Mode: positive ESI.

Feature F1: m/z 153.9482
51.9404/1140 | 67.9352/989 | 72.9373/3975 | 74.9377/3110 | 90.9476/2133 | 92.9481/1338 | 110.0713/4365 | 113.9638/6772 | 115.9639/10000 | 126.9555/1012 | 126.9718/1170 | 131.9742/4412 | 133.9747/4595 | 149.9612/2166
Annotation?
Likely inorganic or metal-containing ion. Confidence 0.65. Observed at 14 s.

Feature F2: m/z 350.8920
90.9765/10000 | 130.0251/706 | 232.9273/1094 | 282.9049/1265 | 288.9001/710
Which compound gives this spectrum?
Likely inorganic or metal-containing ion. Confidence 0.80. Observed at 259 s.

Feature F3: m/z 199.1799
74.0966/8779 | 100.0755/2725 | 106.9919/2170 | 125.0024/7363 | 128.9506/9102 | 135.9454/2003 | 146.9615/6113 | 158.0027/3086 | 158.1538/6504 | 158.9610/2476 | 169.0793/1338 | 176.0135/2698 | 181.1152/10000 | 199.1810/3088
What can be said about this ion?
Tentative composition C11H23N2O+. This ion alone may not settle the call. Much of the strong signal is not assigned to this ion. Observed at 388 s.

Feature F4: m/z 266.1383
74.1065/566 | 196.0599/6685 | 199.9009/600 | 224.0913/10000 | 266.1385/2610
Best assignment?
Tentative composition C14H20NO4+. Confidence 0.87. Observed at 390 s.
Peak formulas, by exact mass: 196.0599 C9H10NO4+ (C5H10 lost) | 224.0913 C11H14NO4+ (C3H6 lost) | 266.1385 precursor

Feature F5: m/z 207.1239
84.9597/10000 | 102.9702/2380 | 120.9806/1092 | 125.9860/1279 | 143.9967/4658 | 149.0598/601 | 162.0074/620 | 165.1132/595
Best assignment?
Tentative composition C10H15N4O+. This spectrum alone may not be enough to confirm it. Much of the strong signal is not assigned to this ion. Observed at 393 s.

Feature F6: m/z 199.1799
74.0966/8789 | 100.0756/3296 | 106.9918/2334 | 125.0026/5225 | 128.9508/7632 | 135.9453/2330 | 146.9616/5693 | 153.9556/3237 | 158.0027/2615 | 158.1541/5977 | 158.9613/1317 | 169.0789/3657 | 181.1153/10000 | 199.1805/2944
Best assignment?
Tentative composition C11H23N2O+. This ion alone may not settle the call. Much of the strong signal is not assigned to this ion. Observed at 420 s.

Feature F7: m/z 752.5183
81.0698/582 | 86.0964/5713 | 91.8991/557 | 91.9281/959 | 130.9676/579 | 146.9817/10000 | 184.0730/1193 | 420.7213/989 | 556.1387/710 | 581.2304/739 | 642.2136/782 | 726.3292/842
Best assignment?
A weak lead: PC 32:2, C40H76NO8P, [M+Na]+. Confidence 0.51. Observed at 430 s.
Peak formulas, by exact mass: 81.0698 C6H9+ | 86.0964 C5H12N+ | 146.9817 C2H5NaO4P+

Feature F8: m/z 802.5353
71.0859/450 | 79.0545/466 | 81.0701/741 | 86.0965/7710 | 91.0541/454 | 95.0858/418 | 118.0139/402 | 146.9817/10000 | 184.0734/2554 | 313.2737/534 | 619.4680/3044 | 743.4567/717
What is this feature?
Ion formula C44H78NNaO8P+; adduct and structure open. Confidence 0.97. Observed at 437 s.
Peak formulas, by exact mass: 71.0859 C5H11+ | 79.0545 C6H7+ | 81.0701 C6H9+ | 86.0965 C5H12N+ | 91.0541 C7H7+ | 95.0858 C7H11+ | 118.0139 C3H4NO4+ | 146.9817 C2H5NaO4P+ | 313.2737 C19H37O3+

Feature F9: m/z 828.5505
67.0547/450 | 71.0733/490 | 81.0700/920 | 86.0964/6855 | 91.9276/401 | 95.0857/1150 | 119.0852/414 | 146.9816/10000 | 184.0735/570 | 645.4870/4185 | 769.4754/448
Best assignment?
Likely formula C46H80NO8P ([M+Na]+, ion C46H80NNaO8P+). Class: Glycerophospholipids. Confidence 0.85. Observed at 439 s.
Peak formulas, by exact mass: 67.0547 C5H7+ | 81.0700 C6H9+ | 86.0964 C5H12N+ | 95.0857 C7H11+ | 119.0852 C9H11+ | 146.9816 C2H5NaO4P+ | 769.4754 C43H71NaO8P+ (C3H9N lost)

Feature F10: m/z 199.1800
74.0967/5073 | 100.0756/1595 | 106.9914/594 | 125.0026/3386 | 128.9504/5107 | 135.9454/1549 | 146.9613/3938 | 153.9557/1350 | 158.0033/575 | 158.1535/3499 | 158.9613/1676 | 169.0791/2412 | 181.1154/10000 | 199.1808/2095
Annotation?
Tentative composition C11H23N2O+. This ion alone may not settle the call. Much of the strong signal is not assigned to this ion. Observed at 470 s.

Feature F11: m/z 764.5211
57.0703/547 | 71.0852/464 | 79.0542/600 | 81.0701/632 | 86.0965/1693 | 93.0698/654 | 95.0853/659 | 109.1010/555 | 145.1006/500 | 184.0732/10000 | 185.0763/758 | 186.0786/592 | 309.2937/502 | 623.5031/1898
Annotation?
Tentative composition C43H75NO8P+. Class: Glycerophospholipids. Confidence 0.84. Observed at 554 s.
Peak formulas, by exact mass: 57.0703 C4H9+ | 71.0852 C5H11+ | 79.0542 C6H7+ | 81.0701 C6H9+ | 86.0965 C5H12N+ | 93.0698 C7H9+ | 95.0853 C7H11+ | 109.1010 C8H13+ | 145.1006 C11H13+ | 184.0732 C5H15NO4P+ | 623.5031 C41H67O4+

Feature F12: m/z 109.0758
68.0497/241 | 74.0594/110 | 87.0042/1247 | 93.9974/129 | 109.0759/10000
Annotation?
Tentative composition C6H9N2+. Observed at 764 s.

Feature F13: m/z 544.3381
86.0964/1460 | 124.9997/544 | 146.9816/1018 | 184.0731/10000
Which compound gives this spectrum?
A weak lead: LPC 20:4, C28H50NO7P, [M+H]+. Confidence 0.52. Observed at 769 s.
Peak formulas, by exact mass: 86.0964 C5H12N+ | 124.9997 C2H6O4P+ | 184.0731 C5H15NO4P+

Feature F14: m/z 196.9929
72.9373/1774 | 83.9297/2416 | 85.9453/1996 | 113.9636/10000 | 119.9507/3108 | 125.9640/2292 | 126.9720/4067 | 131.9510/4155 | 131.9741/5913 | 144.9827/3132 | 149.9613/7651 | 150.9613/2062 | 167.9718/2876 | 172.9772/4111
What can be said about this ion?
Likely inorganic or metal-containing ion. Confidence 0.80. Observed at 774 s.

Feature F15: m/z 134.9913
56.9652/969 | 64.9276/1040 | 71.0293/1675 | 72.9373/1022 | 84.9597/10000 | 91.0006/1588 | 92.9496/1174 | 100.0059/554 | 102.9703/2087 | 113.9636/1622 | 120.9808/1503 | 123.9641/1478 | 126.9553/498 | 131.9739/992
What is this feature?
Likely inorganic or metal-containing ion. Confidence 0.80. Observed at 778 s.

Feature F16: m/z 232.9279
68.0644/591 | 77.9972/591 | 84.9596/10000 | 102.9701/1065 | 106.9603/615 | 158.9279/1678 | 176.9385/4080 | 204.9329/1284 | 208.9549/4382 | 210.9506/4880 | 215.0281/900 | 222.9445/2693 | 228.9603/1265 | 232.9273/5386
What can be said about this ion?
Likely inorganic or metal-containing ion. Confidence 0.80. Observed at 806 s.

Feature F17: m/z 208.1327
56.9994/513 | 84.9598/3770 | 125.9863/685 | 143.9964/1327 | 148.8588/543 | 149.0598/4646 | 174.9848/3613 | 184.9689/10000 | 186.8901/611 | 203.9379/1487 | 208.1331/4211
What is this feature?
Tentative composition C12H18NO2+. This spectrum alone may not be enough to confirm it. Much of the strong signal is not assigned to this ion. Observed at 862 s.

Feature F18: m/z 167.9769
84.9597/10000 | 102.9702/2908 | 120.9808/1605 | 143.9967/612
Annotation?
Likely inorganic or metal-containing ion. Confidence 0.80. Observed at 862 s.

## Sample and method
Mass spectrometer: Q Exactive
Method: Kinetex 2.6 um C18
Run type: blank
Data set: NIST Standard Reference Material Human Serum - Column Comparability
